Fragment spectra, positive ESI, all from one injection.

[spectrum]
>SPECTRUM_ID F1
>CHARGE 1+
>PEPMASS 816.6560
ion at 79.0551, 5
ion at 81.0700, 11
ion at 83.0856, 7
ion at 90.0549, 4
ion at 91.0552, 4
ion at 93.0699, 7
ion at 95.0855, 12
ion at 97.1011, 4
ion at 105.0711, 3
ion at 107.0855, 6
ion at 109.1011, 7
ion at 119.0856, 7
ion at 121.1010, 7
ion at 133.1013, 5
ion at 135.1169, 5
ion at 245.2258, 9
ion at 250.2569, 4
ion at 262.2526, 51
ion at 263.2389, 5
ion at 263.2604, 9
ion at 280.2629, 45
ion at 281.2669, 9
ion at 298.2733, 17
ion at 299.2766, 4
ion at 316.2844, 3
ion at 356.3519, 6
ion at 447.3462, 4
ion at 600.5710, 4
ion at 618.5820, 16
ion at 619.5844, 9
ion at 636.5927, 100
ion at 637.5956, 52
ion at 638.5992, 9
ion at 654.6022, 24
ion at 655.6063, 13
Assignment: C46H90NO10+; most likely C46H89NO10 as [M+H]+. No structure assigned. (p = 0.85). Elutes at 358 s.
Fragment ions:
  79.0551: C6H7+
  81.0700: C6H9+
  83.0856: C6H11+
  90.0549: C3H8NO2+
  91.0552: C7H7+
  93.0699: C7H9+
  95.0855: C7H11+
  107.0855: C8H11+
  109.1011: C8H13+
  119.0856: C9H11+
  121.1010: C9H13+
  133.1013: C10H13+
  135.1169: C10H15+
  245.2258: C18H29+
  262.2526: C18H32N+
  280.2629: C18H34NO+
  298.2733: C18H36NO2+
  356.3519: C22H46NO2+
  618.5820: C40H76NO3+ (C6H14O7 lost)
  619.5844: C44H75O+ (C2H15NO9 lost)
  636.5927: C40H78NO4+ (C6H12O6 lost)
  637.5956: C44H77O2+ (C2H13NO8 lost)
  654.6022: C40H80NO5+ (C6H10O5 lost)
  655.6063: C44H79O3+ (C2H11NO7 lost)

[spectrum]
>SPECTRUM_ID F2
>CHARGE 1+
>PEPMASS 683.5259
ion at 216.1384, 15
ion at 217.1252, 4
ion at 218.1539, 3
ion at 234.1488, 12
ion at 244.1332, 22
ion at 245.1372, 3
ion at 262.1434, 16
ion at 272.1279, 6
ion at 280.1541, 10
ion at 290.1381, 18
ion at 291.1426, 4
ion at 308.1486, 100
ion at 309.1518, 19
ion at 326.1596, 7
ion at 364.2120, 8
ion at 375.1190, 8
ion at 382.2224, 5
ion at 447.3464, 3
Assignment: Ion formula probably C38H71N2O8+. (p = 0.58). Elutes at 368 s.
Fragment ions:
  216.1384: C14H18NO+
  234.1488: C14H20NO2+
  244.1332: C15H18NO2+
  262.1434: C15H20NO3+
  272.1279: C16H18NO3+
  280.1541: C15H22NO4+
  290.1381: C16H20NO4+
  308.1486: C16H22NO5+
  326.1596: C16H24NO6+
  364.2120: C20H30NO5+
  382.2224: C20H32NO6+

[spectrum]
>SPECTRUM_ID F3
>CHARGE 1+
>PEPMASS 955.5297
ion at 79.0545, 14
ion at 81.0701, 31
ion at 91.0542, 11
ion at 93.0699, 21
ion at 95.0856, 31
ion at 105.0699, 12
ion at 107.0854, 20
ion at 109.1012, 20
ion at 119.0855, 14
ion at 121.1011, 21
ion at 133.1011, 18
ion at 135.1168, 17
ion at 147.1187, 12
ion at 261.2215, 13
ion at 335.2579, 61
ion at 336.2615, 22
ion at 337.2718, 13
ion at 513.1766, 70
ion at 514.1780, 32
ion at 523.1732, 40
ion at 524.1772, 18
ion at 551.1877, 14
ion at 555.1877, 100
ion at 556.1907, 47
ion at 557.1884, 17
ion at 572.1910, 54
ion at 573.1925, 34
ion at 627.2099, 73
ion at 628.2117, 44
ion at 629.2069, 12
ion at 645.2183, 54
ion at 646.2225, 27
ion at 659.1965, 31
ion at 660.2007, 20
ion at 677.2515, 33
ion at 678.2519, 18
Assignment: Low-mass fragments fit 135.1168 C10H15+, 133.1011 C10H13+, 121.1011 C9H13+, 119.0855 C9H11+, 109.1012 C8H13+, 107.0854 C8H11+, 105.0699 C8H9+, 95.0856 C7H11+, 93.0699 C7H9+, 91.0542 C7H7+, 81.0701 C6H9+, 79.0545 C6H7+. Formula: undetermined. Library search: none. Elutes at 367 s.

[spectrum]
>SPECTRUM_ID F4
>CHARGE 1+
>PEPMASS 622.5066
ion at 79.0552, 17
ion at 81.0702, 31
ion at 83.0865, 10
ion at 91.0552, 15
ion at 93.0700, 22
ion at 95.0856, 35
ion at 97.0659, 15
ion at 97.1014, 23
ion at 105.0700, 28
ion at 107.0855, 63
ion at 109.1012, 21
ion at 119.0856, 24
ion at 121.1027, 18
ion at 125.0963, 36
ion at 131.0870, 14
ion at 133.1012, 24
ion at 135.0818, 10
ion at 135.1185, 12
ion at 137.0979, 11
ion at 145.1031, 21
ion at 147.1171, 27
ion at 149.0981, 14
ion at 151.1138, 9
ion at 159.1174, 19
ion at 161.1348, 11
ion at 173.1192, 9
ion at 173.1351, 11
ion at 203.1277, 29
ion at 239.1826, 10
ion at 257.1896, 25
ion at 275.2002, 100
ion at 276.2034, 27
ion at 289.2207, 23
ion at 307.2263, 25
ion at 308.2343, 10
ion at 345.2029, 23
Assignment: Low-mass fragments fit 159.1174 C12H15+, 147.1171 C11H15+, 133.1012 C10H13+, 119.0856 C9H11+, 109.1012 C8H13+, 107.0855 C8H11+, 105.0700 C8H9+, 97.1014 C7H13+, 95.0856 C7H11+, 93.0700 C7H9+, 91.0552 C7H7+, 83.0865 C6H11+, 81.0702 C6H9+, 79.0552 C6H7+. Often a marker: 91.0552 (benzyl or tropylium); isomers are possible. Formula: undetermined. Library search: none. Elutes at 363 s.

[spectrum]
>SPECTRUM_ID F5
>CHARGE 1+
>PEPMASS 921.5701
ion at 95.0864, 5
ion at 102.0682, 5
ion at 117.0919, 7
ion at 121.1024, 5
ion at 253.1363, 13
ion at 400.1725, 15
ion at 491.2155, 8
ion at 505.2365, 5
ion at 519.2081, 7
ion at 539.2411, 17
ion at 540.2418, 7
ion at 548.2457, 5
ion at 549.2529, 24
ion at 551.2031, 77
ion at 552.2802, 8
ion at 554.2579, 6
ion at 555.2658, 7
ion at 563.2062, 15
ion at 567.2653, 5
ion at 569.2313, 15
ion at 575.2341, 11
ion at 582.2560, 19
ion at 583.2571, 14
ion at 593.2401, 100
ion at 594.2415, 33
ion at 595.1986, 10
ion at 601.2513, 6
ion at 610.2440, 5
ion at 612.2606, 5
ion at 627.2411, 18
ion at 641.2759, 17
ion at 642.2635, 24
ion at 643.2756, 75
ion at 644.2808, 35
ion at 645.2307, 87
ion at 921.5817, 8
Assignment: Low-mass fragments fit 117.0919 C6H13O2+, 95.0864 C7H11+. Formula: undetermined. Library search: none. Elutes at 361 s.

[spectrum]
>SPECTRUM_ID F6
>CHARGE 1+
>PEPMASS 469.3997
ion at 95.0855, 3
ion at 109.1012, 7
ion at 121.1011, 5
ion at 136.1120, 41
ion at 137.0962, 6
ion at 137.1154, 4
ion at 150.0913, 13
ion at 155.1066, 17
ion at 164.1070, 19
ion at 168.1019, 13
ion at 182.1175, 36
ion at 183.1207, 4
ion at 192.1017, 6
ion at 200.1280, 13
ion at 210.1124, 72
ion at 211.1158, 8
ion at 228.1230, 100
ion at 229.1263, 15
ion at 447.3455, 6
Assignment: Low-mass fragments fit 136.1120 C9H14N+, 109.1012 C8H13+. Tentative formulas, best first: C27H53N2O4+, score 0.45. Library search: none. Elutes at 358 s.

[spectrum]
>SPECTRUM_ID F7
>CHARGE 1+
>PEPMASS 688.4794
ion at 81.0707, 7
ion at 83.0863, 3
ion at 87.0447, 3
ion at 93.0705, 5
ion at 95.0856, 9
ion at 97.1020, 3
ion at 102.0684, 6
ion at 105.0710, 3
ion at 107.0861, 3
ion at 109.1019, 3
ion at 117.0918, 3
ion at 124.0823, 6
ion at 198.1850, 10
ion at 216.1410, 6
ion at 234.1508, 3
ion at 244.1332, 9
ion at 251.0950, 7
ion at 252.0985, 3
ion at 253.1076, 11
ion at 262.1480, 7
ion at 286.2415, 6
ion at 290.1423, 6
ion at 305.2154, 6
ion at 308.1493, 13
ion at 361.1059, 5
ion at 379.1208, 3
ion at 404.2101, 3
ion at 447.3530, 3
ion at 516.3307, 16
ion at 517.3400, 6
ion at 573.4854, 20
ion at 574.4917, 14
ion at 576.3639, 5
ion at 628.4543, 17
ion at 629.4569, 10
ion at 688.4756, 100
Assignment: Ion formula probably C38H67NNaO8+. A better scan would help confirm this. (p = 0.66). Elutes at 368 s.
Fragment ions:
  81.0707: C6H9+
  83.0863: C6H11+
  87.0447: C4H7O2+
  93.0705: C7H9+
  95.0856: C7H11+
  97.1020: C7H13+
  107.0861: C8H11+
  109.1019: C8H13+
  117.0918: C6H13O2+
  198.1850: C12H24NO+
  244.1332: C15H18NO2+
  251.0950: C16H13NO2+•
  253.1076: C13H17O5+
  305.2154: C22H27N+•
  308.1493: C16H22NO5+
  516.3307: C28H47NNaO6+ (C10H20O2 lost)
  517.3400: C28H48NNaO6+•
  576.3639: C31H53NaO8+•
  628.4543: C36H63NNaO6+ (C2H4O2 lost)
  688.4756: precursor

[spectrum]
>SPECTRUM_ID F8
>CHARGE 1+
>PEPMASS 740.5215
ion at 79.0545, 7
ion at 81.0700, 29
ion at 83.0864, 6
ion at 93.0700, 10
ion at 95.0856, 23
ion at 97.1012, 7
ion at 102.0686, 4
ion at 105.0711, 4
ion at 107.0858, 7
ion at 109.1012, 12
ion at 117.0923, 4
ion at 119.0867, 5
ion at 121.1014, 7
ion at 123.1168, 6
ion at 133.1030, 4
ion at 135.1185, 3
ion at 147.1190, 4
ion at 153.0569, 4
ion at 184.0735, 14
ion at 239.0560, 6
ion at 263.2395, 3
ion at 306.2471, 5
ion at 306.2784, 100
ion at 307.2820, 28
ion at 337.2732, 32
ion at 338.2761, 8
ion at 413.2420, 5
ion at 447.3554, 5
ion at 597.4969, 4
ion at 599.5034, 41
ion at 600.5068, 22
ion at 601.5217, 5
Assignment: The ion is C41H75NO8P+. A better scan would help confirm this. (p = 0.97). Elutes at 360 s.
Fragment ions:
  79.0545: C6H7+
  81.0700: C6H9+
  83.0864: C6H11+
  93.0700: C7H9+
  95.0856: C7H11+
  97.1012: C7H13+
  107.0858: C8H11+
  109.1012: C8H13+
  121.1014: C9H13+
  123.1168: C9H15+
  184.0735: C5H15NO4P+
  306.2784: C20H36NO+
  337.2732: C21H37O3+
  599.5034: C39H67O4+ (C2H8NO4P lost)
  601.5217: C39H69O4+ (C2H6NO4P lost)

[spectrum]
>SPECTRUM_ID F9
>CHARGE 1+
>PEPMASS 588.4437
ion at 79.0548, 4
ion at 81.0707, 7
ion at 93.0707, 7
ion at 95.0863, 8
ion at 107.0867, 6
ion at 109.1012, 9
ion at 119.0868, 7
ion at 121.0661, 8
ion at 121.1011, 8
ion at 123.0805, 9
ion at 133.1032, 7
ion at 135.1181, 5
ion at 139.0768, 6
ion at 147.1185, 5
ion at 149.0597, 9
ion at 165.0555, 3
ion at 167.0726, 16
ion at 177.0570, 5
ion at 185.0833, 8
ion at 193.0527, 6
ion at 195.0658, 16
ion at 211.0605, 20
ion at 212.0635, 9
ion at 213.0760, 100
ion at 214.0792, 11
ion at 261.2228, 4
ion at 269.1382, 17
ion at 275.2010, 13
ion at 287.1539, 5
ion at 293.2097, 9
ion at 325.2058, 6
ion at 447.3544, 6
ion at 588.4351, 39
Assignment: C32H62NO8+; most likely C32H58O8 as [M+NH4]+. No structure assigned. (p = 0.81). Elutes at 368 s.
Possible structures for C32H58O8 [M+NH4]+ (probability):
  tris(2-ethylhexyl) 2-acetyloxypropane-1,2,3-tricarboxylate, CCCCC(CC)COC(=O)CC(CC(=O)OCC(CC)CCCC)(OC(C)=O)C(=O)OCC(CC)CCCC, p=26%
  other, p=74%
Fragment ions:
  79.0548: C6H7+
  81.0707: C6H9+
  93.0707: C7H9+
  95.0863: C7H11+
  109.1012: C8H13+
  121.1011: C9H13+
  123.0805: C8H11O+
  149.0597: C9H9O2+
  167.0726: C12H9N+•
  195.0658: C10H11O4+
  211.0605: C10H11O5+
  213.0760: C10H13O5+
  269.1382: C14H21O5+
  275.2010: C18H27O2+
  293.2097: C18H29O3+

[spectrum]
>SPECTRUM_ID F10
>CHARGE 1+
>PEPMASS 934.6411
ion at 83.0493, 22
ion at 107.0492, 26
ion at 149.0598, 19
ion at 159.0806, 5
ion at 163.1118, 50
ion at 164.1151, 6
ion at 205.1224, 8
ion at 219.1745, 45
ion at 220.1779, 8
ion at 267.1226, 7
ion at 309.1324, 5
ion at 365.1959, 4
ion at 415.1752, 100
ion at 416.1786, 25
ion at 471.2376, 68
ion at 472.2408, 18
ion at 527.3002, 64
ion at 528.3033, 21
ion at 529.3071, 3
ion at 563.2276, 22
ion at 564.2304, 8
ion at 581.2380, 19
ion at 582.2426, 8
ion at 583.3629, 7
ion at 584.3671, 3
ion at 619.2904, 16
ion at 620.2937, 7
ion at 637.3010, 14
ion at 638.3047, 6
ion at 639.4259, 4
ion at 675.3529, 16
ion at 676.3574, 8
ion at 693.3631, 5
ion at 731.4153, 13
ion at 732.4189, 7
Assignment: Likely CC(C)(C)c1cc(CCC(=O)OCC(CO)(COC(=O)CCc2cc(C(C)(C)C)c(O)c(C(C)(C)C)c2)COC(=O)CCc2cc(C(C)(C)C)c(O)c(C(C)(C)C)c2)cc(C(C)(C)C)c1O (C56H84O10, [M+NH4]+). (p = 0.75). Elutes at 361 s.
Possible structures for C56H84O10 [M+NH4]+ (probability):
  CC(C)(C)c1cc(CCC(=O)OCC(CO)(COC(=O)CCc2cc(C(C)(C)C)c(O)c(C(C)(C)C)c2)COC(=O)CCc2cc(C(C)(C)C)c(O)c(C(C)(C)C)c2)cc(C(C)(C)C)c1O, p=75%
  other, p=25%
Fragment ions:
  83.0493: C5H7O+
  107.0492: C7H7O+ hydroxybenzyl
  149.0598: C9H9O2+
  159.0806: C11H11O+
  163.1118: C11H15O+
  205.1224: C13H17O2+
  219.1745: C15H23O+ from *Cc1cc(C(C)(C)C)c(O)c(C(C)(C)C)c1
  267.1226: C14H19O5+
  309.1324: C16H21O6+
  415.1752: C23H27O7+
  471.2376: C27H35O7+
  527.3002: C31H43O7+
  581.2380: C32H37O10+
  583.3629: C35H51O7+
  637.3010: C36H45O10+
  693.3631: C40H53O10+

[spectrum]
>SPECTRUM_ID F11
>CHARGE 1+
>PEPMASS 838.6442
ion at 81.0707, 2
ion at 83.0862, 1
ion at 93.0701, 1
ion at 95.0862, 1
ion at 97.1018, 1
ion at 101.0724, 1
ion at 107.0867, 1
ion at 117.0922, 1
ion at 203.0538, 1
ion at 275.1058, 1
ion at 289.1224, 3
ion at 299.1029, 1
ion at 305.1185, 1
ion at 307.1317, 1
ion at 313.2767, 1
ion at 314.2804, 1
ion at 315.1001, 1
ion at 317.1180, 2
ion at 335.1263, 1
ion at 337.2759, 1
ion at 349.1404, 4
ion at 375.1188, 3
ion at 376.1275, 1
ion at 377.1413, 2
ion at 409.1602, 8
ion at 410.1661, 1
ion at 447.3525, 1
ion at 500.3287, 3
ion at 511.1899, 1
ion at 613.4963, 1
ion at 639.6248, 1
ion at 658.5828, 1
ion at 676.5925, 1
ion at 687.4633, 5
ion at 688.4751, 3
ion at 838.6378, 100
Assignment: Ion formula probably C46H89NNaO10+. This ion alone may not settle the call. Elutes at 362 s.

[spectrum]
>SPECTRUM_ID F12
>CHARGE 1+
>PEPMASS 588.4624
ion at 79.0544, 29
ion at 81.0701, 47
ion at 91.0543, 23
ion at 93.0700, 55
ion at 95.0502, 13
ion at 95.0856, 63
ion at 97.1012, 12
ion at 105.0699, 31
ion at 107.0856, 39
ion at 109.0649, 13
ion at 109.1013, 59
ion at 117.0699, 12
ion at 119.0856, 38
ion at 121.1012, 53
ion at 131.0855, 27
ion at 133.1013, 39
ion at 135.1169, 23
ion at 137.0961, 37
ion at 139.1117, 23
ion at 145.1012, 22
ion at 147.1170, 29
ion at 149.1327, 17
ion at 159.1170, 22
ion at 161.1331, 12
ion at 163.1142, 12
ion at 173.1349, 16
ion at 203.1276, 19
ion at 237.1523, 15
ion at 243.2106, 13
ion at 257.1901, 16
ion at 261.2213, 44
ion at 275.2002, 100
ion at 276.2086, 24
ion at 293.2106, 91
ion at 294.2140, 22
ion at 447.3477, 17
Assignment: Ion formula probably C36H62NO5+. (p = 0.59). Elutes at 361 s.
Fragment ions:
  79.0544: C6H7+
  81.0701: C6H9+
  91.0543: C7H7+
  93.0700: C7H9+
  95.0502: C6H7O+
  95.0856: C7H11+
  97.1012: C7H13+
  105.0699: C8H9+
  107.0856: C8H11+
  109.0649: C7H9O+
  109.1013: C8H13+
  117.0699: C9H9+
  119.0856: C9H11+
  121.1012: C9H13+
  131.0855: C10H11+
  133.1013: C10H13+
  135.1169: C10H15+
  137.0961: C9H13O+
  139.1117: C9H15O+
  145.1012: C11H13+
  147.1170: C11H15+
  149.1327: C11H17+
  159.1170: C12H15+
  161.1331: C12H17+
  203.1276: C10H19O4+
  237.1523: C17H19N+•
  243.2106: C18H27+
  257.1901: C18H25O+
  261.2213: C18H29O+
  275.2002: C18H27O2+
  276.2086: C18H28O2+•
  293.2106: C18H29O3+
  447.3477: C28H47O4+ (C8H15NO lost)

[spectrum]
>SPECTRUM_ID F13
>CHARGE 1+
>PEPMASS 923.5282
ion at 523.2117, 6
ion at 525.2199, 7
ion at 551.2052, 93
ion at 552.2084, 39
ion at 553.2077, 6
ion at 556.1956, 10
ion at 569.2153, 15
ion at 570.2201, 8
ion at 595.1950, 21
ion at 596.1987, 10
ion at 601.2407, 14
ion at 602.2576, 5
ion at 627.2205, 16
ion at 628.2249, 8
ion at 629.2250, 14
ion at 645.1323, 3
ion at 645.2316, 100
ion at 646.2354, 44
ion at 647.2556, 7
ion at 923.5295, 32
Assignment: C55H72N4NaO7+; most likely C55H72N4O7 as [M+Na]+. No structure assigned. This ion alone may not settle the call. (p = 0.71). Elutes at 364 s.
Fragment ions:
  525.2199: C35H29N2O3+
  595.1950: C34H28N4NaO5+
  602.2576: C38H36NO6+
  627.2205: C35H32N4NaO6+
  923.5295: precursor

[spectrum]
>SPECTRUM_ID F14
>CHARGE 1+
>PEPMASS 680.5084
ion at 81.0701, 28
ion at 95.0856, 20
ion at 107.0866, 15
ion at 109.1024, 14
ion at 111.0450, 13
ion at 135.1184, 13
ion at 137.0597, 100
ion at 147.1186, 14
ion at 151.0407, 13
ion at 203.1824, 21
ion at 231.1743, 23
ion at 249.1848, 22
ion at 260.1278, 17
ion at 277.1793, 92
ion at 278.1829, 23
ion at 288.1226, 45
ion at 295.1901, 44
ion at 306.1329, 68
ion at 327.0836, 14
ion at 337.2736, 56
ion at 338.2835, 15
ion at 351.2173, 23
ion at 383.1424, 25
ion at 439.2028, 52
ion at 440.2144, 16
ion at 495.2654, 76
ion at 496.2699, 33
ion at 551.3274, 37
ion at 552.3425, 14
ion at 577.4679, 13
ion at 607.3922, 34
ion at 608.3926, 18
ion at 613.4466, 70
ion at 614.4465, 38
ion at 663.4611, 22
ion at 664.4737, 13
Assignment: Ion formula probably C39H70NO8+. (p = 0.73). Elutes at 366 s.
Fragment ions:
  81.0701: C6H9+
  95.0856: C7H11+
  111.0450: C6H7O2+
  137.0597: C8H9O2+
  231.1743: C16H23O+
  249.1848: C16H25O2+
  260.1278: C15H18NO3+
  277.1793: C17H25O3+
  288.1226: C16H18NO4+
  295.1901: C17H27O4+
  306.1329: C16H20NO5+
  337.2736: C21H37O3+
  338.2835: C24H36N+
  351.2173: C20H31O5+
  577.4679: C32H65O8+ (C7H5N lost)
  613.4466: C38H61O6+ (CH9NO2 lost)

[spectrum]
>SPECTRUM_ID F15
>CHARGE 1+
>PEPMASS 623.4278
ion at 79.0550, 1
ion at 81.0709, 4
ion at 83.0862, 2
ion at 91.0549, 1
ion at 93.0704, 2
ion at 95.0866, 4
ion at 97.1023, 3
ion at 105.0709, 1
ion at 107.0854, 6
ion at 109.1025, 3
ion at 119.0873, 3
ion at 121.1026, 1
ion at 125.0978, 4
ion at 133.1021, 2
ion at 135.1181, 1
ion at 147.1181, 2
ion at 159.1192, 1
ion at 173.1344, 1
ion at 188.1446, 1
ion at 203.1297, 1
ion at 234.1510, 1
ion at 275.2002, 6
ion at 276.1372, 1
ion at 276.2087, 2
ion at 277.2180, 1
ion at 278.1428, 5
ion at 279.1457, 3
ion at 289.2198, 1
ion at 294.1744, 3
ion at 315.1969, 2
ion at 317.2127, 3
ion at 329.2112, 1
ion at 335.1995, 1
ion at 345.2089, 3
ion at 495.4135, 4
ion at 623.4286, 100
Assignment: Low-mass fragments fit 133.1021 C10H13+, 107.0854 C8H11+, 105.0709 C8H9+, 93.0704 C7H9+, 91.0549 C7H7+, 83.0862 C6H11+, 81.0709 C6H9+, 79.0550 C6H7+. Often a marker: 91.0549 (benzyl or tropylium); isomers are possible. Formula: undetermined. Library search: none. Elutes at 361 s.

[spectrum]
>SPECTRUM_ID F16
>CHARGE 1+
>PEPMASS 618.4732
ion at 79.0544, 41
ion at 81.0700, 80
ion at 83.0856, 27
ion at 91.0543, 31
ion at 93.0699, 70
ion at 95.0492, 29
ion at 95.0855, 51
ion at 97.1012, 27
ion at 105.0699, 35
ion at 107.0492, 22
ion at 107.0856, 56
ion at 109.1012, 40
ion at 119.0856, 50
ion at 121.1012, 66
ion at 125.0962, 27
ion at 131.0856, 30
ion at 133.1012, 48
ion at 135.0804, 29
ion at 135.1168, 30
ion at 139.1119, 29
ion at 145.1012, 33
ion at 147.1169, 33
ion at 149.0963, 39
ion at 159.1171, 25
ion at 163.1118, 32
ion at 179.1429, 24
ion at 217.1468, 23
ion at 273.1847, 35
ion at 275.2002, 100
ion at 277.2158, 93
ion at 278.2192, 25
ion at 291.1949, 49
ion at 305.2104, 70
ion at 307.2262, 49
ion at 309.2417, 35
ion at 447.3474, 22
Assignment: Tentative formulas, best first: C37H64NO6+, score 0.55. If right, neutral C37H60O6, [M+NH4]+. Assuming C37H64NO6+: assigned ions: 447.3474 C28H47O4+, 309.2417 C19H33O3+, 307.2262 C19H31O3+, 305.2104 C19H29O3+, 291.1949 C18H27O3+, 277.2158 C18H29O2+, 275.2002 C18H27O2+, 273.1847 C18H25O2+, 179.1429 C12H19O+, 163.1118 C11H15O+, 159.1171 C12H15+, 149.0963 C10H13O+, 147.1169 C11H15+, 145.1012 C11H13+, 139.1119 C9H15O+, 135.1168 C10H15+, 135.0804 C9H11O+, 133.1012 C10H13+, 131.0856 C10H11+, 125.0962 C8H13O+, 121.1012 C9H13+, 119.0856 C9H11+, 109.1012 C8H13+, 107.0856 C8H11+, 107.0492 C7H7O+, 105.0699 C8H9+, 97.1012 C7H13+, 95.0855 C7H11+, 95.0492 C6H7O+, 93.0699 C7H9+, 91.0543 C7H7+, 83.0856 C6H11+, 81.0700 C6H9+, 79.0544 C6H7+. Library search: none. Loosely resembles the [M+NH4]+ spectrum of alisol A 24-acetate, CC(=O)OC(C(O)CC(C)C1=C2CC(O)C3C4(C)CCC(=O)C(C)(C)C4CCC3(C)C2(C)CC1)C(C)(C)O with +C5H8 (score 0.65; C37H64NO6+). Elutes at 361 s.

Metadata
Organism or sample type: Zea mays with Bacillus subtilis
Instrument: Q-Exactive
Preparation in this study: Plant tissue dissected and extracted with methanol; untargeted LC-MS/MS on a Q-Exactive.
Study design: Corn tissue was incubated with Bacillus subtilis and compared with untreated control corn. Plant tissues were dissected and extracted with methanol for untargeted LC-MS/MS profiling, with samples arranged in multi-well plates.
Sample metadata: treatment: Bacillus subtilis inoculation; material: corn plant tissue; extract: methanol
Project: Corn-Bacillus Interaction V
Repository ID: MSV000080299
